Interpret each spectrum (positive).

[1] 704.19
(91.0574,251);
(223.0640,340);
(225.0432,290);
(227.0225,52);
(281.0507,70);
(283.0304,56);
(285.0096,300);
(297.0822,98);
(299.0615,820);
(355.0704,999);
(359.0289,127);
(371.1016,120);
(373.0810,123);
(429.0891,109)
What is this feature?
Likely siloxane background ion. Retention time: 669 s.

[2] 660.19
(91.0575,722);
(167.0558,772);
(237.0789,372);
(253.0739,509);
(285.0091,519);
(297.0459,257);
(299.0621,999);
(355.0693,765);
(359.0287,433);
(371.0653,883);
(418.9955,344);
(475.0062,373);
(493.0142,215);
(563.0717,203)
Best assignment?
Likely siloxane background ion. Retention time: 670 s.

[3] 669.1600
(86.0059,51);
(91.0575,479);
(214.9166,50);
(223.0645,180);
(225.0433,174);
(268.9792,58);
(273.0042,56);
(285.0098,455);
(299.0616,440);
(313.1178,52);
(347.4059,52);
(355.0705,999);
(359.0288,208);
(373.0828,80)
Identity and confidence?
Likely siloxane background ion. Retention time: 670 s.

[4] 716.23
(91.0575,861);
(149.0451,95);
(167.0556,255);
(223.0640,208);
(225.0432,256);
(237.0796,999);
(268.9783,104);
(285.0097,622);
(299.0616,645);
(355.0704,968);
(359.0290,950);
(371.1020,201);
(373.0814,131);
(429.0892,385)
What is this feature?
Likely siloxane background ion. Retention time: 670 s.

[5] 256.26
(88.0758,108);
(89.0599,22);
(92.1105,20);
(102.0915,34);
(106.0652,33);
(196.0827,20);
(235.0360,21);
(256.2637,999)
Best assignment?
No confident formula. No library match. Retention time: 671 s.

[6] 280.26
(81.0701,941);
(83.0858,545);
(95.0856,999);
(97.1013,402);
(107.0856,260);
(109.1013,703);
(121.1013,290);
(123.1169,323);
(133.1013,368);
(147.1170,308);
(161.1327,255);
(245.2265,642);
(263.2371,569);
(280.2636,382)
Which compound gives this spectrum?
No confident formula. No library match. Retention time: 672 s.

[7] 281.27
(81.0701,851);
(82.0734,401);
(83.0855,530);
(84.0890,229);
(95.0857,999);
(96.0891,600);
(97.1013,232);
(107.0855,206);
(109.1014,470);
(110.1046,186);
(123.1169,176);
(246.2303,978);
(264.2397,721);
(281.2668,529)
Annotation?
Fragments with one fitting formula: 81.0701 C6H9+. No confident formula. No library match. Retention time: 673 s.

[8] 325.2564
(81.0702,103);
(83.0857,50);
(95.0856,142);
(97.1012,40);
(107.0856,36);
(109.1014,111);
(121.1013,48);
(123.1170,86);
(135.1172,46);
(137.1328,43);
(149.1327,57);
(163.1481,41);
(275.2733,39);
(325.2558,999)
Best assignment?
Fragments with one fitting formula: 163.1481 C12H19+, 149.1327 C11H17+, 137.1328 C10H17+, 135.1172 C10H15+, 123.1170 C9H15+, 121.1013 C9H13+, 109.1014 C8H13+, 107.0856 C8H11+, 97.1012 C7H13+, 95.0856 C7H11+, 83.0857 C6H11+, 81.0702 C6H9+. No confident formula. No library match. Retention time: 674 s.

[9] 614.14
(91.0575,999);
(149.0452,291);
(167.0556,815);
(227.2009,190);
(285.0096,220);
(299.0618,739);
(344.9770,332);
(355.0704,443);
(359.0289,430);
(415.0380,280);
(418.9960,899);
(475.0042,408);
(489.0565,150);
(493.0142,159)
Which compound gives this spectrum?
Likely siloxane background ion. Retention time: 675 s.

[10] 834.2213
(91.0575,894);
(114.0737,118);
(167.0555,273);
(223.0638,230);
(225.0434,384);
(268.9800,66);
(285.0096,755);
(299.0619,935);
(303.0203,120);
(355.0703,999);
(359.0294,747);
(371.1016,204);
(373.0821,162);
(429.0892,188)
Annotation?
Likely siloxane background ion. Retention time: 675 s.

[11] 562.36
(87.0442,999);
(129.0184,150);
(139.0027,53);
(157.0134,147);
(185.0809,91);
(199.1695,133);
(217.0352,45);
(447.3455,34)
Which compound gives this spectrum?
Fragments with one fitting formula: 157.0134 C6H5O5+, 129.0184 C5H5O4+, 87.0442 C4H7O2+. No confident formula. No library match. Retention time: 676 s.

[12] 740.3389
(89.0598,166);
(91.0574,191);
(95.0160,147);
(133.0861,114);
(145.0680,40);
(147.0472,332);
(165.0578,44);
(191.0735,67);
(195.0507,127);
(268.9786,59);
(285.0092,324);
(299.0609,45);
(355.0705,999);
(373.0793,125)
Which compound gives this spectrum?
Fragments with one fitting formula: 133.0861 C6H13O3+, 89.0598 C4H9O2+. Possible markers: 89.0598 (polyethylene glycol unit). No confident formula. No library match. Retention time: 676 s.

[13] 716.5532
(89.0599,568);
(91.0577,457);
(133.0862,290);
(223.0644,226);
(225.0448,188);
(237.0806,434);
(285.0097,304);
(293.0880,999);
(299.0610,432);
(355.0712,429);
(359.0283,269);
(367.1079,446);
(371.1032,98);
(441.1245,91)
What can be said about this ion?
Fragments with one fitting formula: 133.0862 C6H13O3+, 89.0599 C4H9O2+. Possible markers: 133.0862 (polyethylene glycol unit), 89.0599 (polyethylene glycol unit). No confident formula. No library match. Retention time: 677 s.

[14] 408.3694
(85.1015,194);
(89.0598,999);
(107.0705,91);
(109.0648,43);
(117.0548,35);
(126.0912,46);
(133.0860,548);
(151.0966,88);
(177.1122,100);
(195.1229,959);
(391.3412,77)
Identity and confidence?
Fragments with one fitting formula: 133.0860 C6H13O3+, 107.0705 C4H11O3+, 89.0598 C4H9O2+, 85.1015 C6H13+. Possible markers: 133.0860 (polyethylene glycol unit), 89.0598 (polyethylene glycol unit). No confident formula. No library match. Retention time: 678 s.

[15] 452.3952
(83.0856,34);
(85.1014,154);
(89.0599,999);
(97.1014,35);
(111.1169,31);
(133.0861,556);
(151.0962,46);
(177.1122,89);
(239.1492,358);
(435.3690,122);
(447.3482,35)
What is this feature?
Fragments with one fitting formula: 133.0861 C6H13O3+, 89.0599 C4H9O2+, 85.1014 C6H13+. Possible markers: 133.0861 (polyethylene glycol unit), 89.0599 (polyethylene glycol unit). No confident formula. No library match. Retention time: 678 s.

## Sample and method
Source given for the study: environmental samples
Instrument: Q Exactive
Extract: solid-phase extraction (PPL)
Setting: coral reef, Moorea
Material: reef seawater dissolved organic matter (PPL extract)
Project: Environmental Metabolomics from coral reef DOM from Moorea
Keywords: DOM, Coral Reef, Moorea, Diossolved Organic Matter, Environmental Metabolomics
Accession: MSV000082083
